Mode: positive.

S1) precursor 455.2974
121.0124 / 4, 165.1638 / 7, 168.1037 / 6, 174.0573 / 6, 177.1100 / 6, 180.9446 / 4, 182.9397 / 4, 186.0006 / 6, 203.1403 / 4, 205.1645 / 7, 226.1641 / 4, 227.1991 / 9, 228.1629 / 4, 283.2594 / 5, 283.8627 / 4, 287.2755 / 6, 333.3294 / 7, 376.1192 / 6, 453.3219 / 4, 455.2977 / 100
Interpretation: Best ion formula, uncertain: C23H44NaO7+. Another ion of the same compound would help confirm this. tR 7.4 min.

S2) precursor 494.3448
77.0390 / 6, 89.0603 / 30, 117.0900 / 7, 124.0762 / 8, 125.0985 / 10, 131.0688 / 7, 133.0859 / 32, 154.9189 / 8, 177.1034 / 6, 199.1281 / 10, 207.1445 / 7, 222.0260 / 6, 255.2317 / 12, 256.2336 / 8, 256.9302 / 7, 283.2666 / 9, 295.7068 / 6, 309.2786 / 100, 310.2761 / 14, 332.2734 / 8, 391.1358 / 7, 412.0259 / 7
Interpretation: Best ion formula, uncertain: C26H49NNaO6+. tR 7.4 min.
Fragment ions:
  309.2786: C20H37O2+
  255.2317: C16H31O2+
  124.0762: C7H10NO+
  117.0900: C6H13O2+
  77.0390: C6H5+

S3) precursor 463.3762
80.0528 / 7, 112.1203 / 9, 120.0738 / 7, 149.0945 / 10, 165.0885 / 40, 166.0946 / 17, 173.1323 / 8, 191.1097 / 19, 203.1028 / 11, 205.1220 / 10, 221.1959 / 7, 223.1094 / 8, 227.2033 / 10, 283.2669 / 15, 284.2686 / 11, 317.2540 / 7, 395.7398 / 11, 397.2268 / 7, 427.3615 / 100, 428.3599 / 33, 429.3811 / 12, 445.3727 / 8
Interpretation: Composition C29H51O4+; not identified further. This scan alone may not settle the call. Much of the strong signal is not assigned to this ion. tR 7.4 min.

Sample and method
Species: Homo sapiens
Acquired on: maXis
Study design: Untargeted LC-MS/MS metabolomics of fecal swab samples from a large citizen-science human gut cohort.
Clinical group: unhealthy (not otherwise specified)
Extract: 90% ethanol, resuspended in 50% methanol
Material: feces
Dataset: AmericanGut3K dataset
